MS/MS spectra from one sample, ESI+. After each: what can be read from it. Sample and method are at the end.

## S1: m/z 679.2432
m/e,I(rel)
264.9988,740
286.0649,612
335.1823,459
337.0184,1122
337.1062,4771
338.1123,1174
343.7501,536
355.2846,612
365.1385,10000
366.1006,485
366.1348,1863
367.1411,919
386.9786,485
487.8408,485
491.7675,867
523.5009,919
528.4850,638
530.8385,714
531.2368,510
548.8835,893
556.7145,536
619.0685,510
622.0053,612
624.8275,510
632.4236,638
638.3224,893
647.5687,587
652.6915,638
Ion C35H35N8O5S+, likely [M+H]+ of C35H34N8O5S; structure open. A better scan would help confirm this. RT = 11.6 min.
Candidates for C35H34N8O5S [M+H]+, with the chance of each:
  [C-]#[N+]C(=Cc1cc2c(s1)-c1ccc(N(C)CCOC(=O)NCc3ccc(COc4nc(N)nc5nc[nH]c45)cc3)cc1C2(C)C)C(=O)OC: 0.21
  COC(=O)C(C#N)=Cc1cc2c(s1)-c1ccc(N(C)CCOC(=O)NCc3ccc(COc4nc(N)nc5nc[nH]c45)cc3)cc1C2(C)C: 0.12
  not listed: 0.67

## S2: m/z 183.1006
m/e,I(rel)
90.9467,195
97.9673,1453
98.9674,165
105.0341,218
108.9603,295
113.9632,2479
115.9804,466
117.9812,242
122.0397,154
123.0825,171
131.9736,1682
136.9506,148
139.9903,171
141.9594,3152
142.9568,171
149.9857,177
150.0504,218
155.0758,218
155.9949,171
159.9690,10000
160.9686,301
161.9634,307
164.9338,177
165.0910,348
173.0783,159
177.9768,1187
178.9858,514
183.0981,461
Reads as inorganic or metal-containing ion. RT = 11.6 min

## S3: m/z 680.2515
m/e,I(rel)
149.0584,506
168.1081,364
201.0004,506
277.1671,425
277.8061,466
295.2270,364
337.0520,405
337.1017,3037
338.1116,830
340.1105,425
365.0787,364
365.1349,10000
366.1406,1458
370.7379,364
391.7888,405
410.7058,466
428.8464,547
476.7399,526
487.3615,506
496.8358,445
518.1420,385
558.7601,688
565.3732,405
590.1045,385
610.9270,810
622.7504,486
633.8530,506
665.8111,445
Tentative composition C35H35N8O5S+. What was isolated is the M+1 isotope of that ion. RT = 11.7 min

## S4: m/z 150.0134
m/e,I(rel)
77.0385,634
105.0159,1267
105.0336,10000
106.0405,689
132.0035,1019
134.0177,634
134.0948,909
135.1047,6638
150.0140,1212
Losses from the precursor: H2O to 132.0035. Fragments with one fitting formula: 77.0385 C6H5+. RT = 11.7 min

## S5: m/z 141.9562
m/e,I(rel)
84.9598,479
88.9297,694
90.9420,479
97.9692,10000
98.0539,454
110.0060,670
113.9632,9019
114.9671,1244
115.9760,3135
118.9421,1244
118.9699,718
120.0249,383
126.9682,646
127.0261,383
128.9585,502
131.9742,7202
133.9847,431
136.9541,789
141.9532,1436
Reads as inorganic or metal-containing ion. RT = 11.8 min

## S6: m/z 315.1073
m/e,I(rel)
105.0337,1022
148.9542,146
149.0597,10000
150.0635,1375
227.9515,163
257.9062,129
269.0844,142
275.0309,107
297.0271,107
Tentative formulas, best first: C15H15N4O4+ (score 0.09, explains 71%). RT = 11.9 min

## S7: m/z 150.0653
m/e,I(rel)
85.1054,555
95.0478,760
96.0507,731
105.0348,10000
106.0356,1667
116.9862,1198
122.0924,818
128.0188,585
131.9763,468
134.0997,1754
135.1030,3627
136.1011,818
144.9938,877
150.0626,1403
Tentative composition C7H8N3O+. A better scan would help confirm this. RT = 11.9 min

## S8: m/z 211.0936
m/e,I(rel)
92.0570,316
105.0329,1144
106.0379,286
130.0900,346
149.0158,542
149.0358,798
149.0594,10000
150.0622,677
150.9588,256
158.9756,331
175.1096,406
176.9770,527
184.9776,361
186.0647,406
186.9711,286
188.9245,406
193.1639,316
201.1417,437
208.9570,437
Tentative composition C9H16NaO4+. A better scan would help confirm this. RT = 12.0 min

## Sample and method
Species: Homo sapiens
Mass spectrometer: maXis
Preparation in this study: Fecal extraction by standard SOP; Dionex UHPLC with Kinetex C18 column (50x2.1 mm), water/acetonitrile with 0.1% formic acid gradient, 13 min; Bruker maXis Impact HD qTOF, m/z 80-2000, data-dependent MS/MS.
Material: feces
Study: Danone fermentation study
Accession: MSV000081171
